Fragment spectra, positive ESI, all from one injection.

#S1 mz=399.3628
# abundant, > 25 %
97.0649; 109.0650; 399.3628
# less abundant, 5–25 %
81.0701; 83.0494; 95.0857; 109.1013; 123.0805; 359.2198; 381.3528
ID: [M+H]+ of C28H46O; best candidate, uncertain: campest-4-en-3-one, CC(C)C(C)CCC(C)C1CCC2C3CCC4=CC(=O)CCC4(C)C3CCC12C. Estimated probability 0.70. Elutes at 12.8 min.
Structure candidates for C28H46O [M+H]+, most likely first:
  70% campest-4-en-3-one, CC(C)C(C)CCC(C)C1CCC2C3CCC4=CC(=O)CCC4(C)C3CCC12C
  3% CCC(C)CCCC(C)C1CCC2C3CCC4=CC(=O)CCC4(C)C3CCC12C
  27% other
Fragment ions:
  81.0701: C6H9+
  83.0494: C5H7O+
  95.0857: C7H11+
  97.0649: C6H9O+
  109.0650: C7H9O+
  109.1013: C8H13+
  123.0805: C8H11O+
  381.3528: C28H45+
  399.3628: C28H47O+ precursor

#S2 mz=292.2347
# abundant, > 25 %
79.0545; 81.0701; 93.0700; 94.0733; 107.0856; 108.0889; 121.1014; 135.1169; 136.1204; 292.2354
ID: Composition C19H31O2+; not identified further. What was isolated is the M+1 isotope of that ion. Estimated probability 0.97. Elutes at 12.9 min.

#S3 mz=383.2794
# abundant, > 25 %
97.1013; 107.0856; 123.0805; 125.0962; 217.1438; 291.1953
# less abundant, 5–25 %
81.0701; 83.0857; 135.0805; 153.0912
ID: Ion C22H39O5+, likely [M+H]+ of C22H38O5; structure open. Estimated probability 0.76. Elutes at 12.5 min.
Fragment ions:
  81.0701: C6H9+
  83.0857: C6H11+
  97.1013: C7H13+
  107.0856: C8H11+
  123.0805: C8H11O+
  125.0962: C8H13O+
  135.0805: C9H11O+
  153.0912: C9H13O2+
  217.1438: C11H21O4+

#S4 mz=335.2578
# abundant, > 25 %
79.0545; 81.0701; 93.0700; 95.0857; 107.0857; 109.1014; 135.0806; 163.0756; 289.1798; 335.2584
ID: A weak lead: MG 18:3, C21H36O4, [M+H-H2O]+. Estimated probability 0.66. Elutes at 12.9 min.
Fragment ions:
  79.0545: C6H7+
  81.0701: C6H9+
  93.0700: C7H9+
  95.0857: C7H11+
  107.0857: C8H11+
  109.1014: C8H13+
  135.0806: C9H11O+
  163.0756: C10H11O2+
  335.2584: C21H35O3+ precursor

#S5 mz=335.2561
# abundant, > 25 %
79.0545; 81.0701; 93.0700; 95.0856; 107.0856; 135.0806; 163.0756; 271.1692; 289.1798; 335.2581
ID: A weak lead: MG 18:3, C21H36O4, [M+H-H2O]+. Estimated probability 0.63. Elutes at 12.9 min.
Fragment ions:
  79.0545: C6H7+
  81.0701: C6H9+
  93.0700: C7H9+
  95.0856: C7H11+
  107.0856: C8H11+
  135.0806: C9H11O+
  163.0756: C10H11O2+
  335.2581: C21H35O3+ precursor

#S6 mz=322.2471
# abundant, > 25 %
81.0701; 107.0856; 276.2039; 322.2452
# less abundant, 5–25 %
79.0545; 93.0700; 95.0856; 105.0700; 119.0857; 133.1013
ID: Composition C20H33O3+; not identified further. What was isolated is the M+1 isotope of that ion. Estimated probability 0.95. Elutes at 12.4 min.

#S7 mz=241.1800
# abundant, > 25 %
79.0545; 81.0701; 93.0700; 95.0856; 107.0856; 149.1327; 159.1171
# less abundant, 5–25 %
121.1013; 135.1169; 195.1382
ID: A weak lead: FA 12:2;O ethyl ester, C14H24O3, [M+H]+. Estimated probability 0.58. Elutes at 12.5 min.
Fragment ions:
  79.0545: C6H7+
  81.0701: C6H9+
  93.0700: C7H9+
  95.0856: C7H11+
  107.0856: C8H11+
  121.1013: C9H13+
  135.1169: C10H15+
  149.1327: C11H17+
  159.1171: C12H15+
  195.1382: C12H19O2+

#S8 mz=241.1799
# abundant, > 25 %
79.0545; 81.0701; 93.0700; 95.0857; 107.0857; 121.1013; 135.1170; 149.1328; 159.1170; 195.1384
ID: A weak lead: FA 12:2;O ethyl ester, C14H24O3, [M+H]+. Estimated probability 0.58. Elutes at 12.6 min.
Fragment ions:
  79.0545: C6H7+
  81.0701: C6H9+
  93.0700: C7H9+
  95.0857: C7H11+
  107.0857: C8H11+
  121.1013: C9H13+
  135.1170: C10H15+
  149.1328: C11H17+
  159.1170: C12H15+
  195.1384: C12H19O2+

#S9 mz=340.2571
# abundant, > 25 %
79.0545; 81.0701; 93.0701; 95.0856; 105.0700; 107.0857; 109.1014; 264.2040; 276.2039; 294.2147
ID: Ion C20H35O4+, likely [M+H]+ of C20H34O4; structure open. What was isolated is the M+1 isotope of that ion. Estimated probability 0.83. Elutes at 12.5 min.

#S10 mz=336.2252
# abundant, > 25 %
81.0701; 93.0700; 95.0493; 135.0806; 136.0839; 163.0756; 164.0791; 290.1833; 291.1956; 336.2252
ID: Ion C20H31O4+, likely [M+H]+ of C20H30O4; structure open. What was isolated is the M+1 isotope of that ion. Estimated probability 0.78. Elutes at 12.7 min.

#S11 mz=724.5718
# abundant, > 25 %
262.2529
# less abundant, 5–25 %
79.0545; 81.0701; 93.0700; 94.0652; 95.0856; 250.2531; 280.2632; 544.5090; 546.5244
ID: Probably HexCer 36:3;O2, C42H77NO8, as [M+H]+. Estimated probability 0.73. Elutes at 12.8 min.
Fragment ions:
  79.0545: C6H7+
  81.0701: C6H9+
  93.0700: C7H9+
  94.0652: C6H8N+
  95.0856: C7H11+
  250.2531: C17H32N+
  262.2529: C18H32N+
  280.2632: C18H34NO+
  544.5090: C36H66NO2+
  546.5244: C36H68NO2+

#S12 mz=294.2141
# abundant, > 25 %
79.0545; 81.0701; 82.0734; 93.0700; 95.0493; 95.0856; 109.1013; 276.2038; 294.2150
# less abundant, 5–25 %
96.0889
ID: Ion C18H29O3+, likely [M+H]+ of C18H28O3; structure open. What was isolated is the M+1 isotope of that ion. Estimated probability 0.78. Elutes at 12.5 min.

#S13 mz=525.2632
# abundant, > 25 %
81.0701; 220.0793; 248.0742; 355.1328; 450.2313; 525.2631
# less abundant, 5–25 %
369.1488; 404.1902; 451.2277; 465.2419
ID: Ion formula probably C26H41N2O7S+. Estimated probability 0.61. Elutes at 12.9 min.
Fragment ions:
  81.0701: C6H9+
  220.0793: C12H14NOS+
  248.0742: C13H14NO2S+
  355.1328: C16H23N2O5S+
  369.1488: C17H25N2O5S+
  404.1902: C22H30NO4S+
  450.2313: C24H36NO5S+
  451.2277: C23H35N2O5S+
  465.2419: C24H37N2O5S+
  525.2631: C26H41N2O7S+ precursor

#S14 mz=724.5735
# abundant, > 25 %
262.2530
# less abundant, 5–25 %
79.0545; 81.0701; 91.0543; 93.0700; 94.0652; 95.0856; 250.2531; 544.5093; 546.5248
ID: Probably HexCer 36:3;O2, C42H77NO8, as [M+H]+. Estimated probability 0.73. Elutes at 12.7 min.
Fragment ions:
  79.0545: C6H7+
  81.0701: C6H9+
  91.0543: C7H7+
  93.0700: C7H9+
  94.0652: C6H8N+
  95.0856: C7H11+
  250.2531: C17H32N+
  262.2530: C18H32N+
  544.5093: C36H66NO2+
  546.5248: C36H68NO2+

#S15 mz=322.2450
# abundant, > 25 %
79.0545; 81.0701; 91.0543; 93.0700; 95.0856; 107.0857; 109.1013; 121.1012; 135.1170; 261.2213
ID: Fragments with one fitting formula: 121.1012 C9H13+, 109.1013 C8H13+, 107.0857 C8H11+, 95.0856 C7H11+, 93.0700 C7H9+, 91.0543 C7H7+, 81.0701 C6H9+, 79.0545 C6H7+. Possible markers: 91.0543 (benzyl or tropylium). Elutes at 12.6 min.

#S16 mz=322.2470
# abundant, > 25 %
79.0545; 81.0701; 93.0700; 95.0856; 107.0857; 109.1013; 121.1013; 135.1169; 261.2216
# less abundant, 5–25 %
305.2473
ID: Fragments with one fitting formula: 135.1169 C10H15+, 121.1013 C9H13+, 109.1013 C8H13+, 107.0857 C8H11+, 95.0856 C7H11+, 93.0700 C7H9+, 81.0701 C6H9+, 79.0545 C6H7+. Elutes at 12.6 min.

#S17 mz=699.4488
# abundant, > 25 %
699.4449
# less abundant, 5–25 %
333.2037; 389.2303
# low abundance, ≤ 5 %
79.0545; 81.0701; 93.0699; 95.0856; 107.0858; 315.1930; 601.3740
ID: Ion formula probably C39H64NaO9+. Estimated probability 0.51. Elutes at 13.0 min.
Fragment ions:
  79.0545: C6H7+
  81.0701: C6H9+
  93.0699: C7H9+
  95.0856: C7H11+
  107.0858: C8H11+
  315.1930: C18H28NaO3+
  333.2037: C18H30NaO4+
  389.2303: C21H34NaO5+
  699.4449: C39H64NaO9+ precursor

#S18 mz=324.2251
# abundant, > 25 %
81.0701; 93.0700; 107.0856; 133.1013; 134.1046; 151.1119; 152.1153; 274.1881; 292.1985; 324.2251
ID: Composition C19H31O4+; not identified further. What was isolated is the M+1 isotope of that ion. Estimated probability 0.98. Elutes at 12.7 min.

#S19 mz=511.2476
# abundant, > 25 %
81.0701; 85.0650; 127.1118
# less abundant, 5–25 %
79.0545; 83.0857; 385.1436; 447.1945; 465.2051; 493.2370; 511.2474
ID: Ion formula probably C25H39N2O7S+. A better scan would help confirm this. Estimated probability 0.69. Elutes at 12.5 min.
Fragment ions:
  79.0545: C6H7+
  81.0701: C6H9+
  83.0857: C6H11+
  85.0650: C5H9O+
  127.1118: C8H15O+
  385.1436: C17H25N2O6S+
  447.1945: C23H31N2O5S+
  465.2051: C23H33N2O6S+
  493.2370: C25H37N2O6S+
  511.2474: C25H39N2O7S+ precursor

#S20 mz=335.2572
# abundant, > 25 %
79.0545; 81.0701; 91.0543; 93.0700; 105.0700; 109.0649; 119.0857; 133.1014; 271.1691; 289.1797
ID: Ion formula probably C21H35O3+. Estimated probability 0.78. Elutes at 12.6 min.
Fragment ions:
  79.0545: C6H7+
  81.0701: C6H9+
  91.0543: C7H7+
  93.0700: C7H9+
  105.0700: C8H9+
  109.0649: C7H9O+
  119.0857: C9H11+
  133.1014: C10H13+

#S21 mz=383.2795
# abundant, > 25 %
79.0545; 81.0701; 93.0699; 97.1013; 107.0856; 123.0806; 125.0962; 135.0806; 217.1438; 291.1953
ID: Ion C22H39O5+, likely [M+H]+ of C22H38O5; structure open. Estimated probability 0.76. Elutes at 12.7 min.
Fragment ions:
  79.0545: C6H7+
  81.0701: C6H9+
  93.0699: C7H9+
  97.1013: C7H13+
  107.0856: C8H11+
  123.0806: C8H11O+
  125.0962: C8H13O+
  135.0806: C9H11O+
  217.1438: C11H21O4+

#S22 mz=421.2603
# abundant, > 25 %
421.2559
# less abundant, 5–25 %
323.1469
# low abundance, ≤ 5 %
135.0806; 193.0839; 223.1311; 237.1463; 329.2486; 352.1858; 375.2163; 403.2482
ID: Fragments with one fitting formula: 135.0806 C9H11O+. Elutes at 12.4 min.

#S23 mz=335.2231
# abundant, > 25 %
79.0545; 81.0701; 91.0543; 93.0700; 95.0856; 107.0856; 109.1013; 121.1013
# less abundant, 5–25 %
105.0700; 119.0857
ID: Composition C20H31O4+; not identified further. A better scan would help confirm this. Estimated probability 0.96. Elutes at 12.9 min.
Fragment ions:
  79.0545: C6H7+
  81.0701: C6H9+
  91.0543: C7H7+
  93.0700: C7H9+
  95.0856: C7H11+
  105.0700: C8H9+
  107.0856: C8H11+
  109.1013: C8H13+
  119.0857: C9H11+
  121.1013: C9H13+

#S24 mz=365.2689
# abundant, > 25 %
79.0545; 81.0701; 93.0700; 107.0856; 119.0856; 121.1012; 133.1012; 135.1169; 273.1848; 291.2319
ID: Composition C22H37O4+; not identified further. Estimated probability 0.99. Elutes at 12.8 min.
Fragment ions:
  79.0545: C6H7+
  81.0701: C6H9+
  93.0700: C7H9+
  107.0856: C8H11+
  119.0856: C9H11+
  121.1012: C9H13+
  133.1012: C10H13+
  135.1169: C10H15+
  291.2319: C19H31O2+

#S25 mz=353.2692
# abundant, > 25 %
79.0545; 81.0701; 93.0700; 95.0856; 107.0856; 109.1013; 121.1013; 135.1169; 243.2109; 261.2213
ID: A weak lead: MG 18:3, C21H36O4, [M+H]+. Estimated probability 0.57. Elutes at 13.0 min.
Fragment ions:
  79.0545: C6H7+
  81.0701: C6H9+
  93.0700: C7H9+
  95.0856: C7H11+
  107.0856: C8H11+
  109.1013: C8H13+
  121.1013: C9H13+
  135.1169: C10H15+
  243.2109: C18H27+
  261.2213: C18H29O+

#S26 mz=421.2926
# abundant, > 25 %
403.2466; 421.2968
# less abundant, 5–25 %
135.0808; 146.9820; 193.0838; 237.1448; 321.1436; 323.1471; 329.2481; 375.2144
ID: Ion formula probably C25H41O5+. A better scan would help confirm this. Elutes at 12.4 min.

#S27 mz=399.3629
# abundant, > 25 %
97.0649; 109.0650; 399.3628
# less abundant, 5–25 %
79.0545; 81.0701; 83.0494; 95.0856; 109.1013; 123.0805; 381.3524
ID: [M+H]+ of C28H46O; best candidate, uncertain: campest-4-en-3-one, CC(C)C(C)CCC(C)C1CCC2C3CCC4=CC(=O)CCC4(C)C3CCC12C. Estimated probability 0.70. Elutes at 12.9 min.
Structure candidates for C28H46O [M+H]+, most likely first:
  70% campest-4-en-3-one, CC(C)C(C)CCC(C)C1CCC2C3CCC4=CC(=O)CCC4(C)C3CCC12C
  3% CCC(C)CCCC(C)C1CCC2C3CCC4=CC(=O)CCC4(C)C3CCC12C
  27% other
Fragment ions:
  79.0545: C6H7+
  81.0701: C6H9+
  83.0494: C5H7O+
  95.0856: C7H11+
  97.0649: C6H9O+
  109.0650: C7H9O+
  109.1013: C8H13+
  123.0805: C8H11O+
  381.3524: C28H45+
  399.3628: C28H47O+ precursor

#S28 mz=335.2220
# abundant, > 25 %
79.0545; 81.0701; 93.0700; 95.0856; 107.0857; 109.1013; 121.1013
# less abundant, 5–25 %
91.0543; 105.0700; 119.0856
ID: Composition C20H31O4+; not identified further. A better scan would help confirm this. Estimated probability 0.97. Elutes at 12.9 min.
Fragment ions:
  79.0545: C6H7+
  81.0701: C6H9+
  91.0543: C7H7+
  93.0700: C7H9+
  95.0856: C7H11+
  105.0700: C8H9+
  107.0857: C8H11+
  109.1013: C8H13+
  119.0856: C9H11+
  121.1013: C9H13+

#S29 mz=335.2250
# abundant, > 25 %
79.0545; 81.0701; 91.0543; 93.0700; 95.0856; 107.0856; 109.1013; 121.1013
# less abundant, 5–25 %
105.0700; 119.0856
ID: Candidate ion formulas, none certain: C17H35O4S+, score 0.82. Top candidate: [M+H]+ of C17H34O4S. Assuming C17H35O4S+: main product ions: 121.1013 C9H13+, 119.0856 C9H11+, 109.1013 C8H13+, 107.0856 C8H11+, 105.0700 C8H9+, 95.0856 C7H11+, 93.0700 C7H9+, 91.0543 C7H7+, 81.0701 C6H9+, 79.0545 C6H7+. Elutes at 12.9 min.

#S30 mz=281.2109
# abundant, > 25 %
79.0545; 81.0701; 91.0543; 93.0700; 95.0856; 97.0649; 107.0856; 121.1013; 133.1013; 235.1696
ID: Ion C17H29O3+, likely [M+H]+ of C17H28O3; structure open. Estimated probability 0.90. Elutes at 12.5 min.
Fragment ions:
  79.0545: C6H7+
  81.0701: C6H9+
  91.0543: C7H7+
  93.0700: C7H9+
  95.0856: C7H11+
  97.0649: C6H9O+
  107.0856: C8H11+
  121.1013: C9H13+
  133.1013: C10H13+
  235.1696: C15H23O2+

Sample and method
Study organism: Solanum lycopersicum
Acquired on: Q Exactive
Extract: methanol-water (1:1)
Method: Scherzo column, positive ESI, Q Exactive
Material: soil
Project: Tomato Endophyte Positive Mode
Tags: Tomato, Endophyte
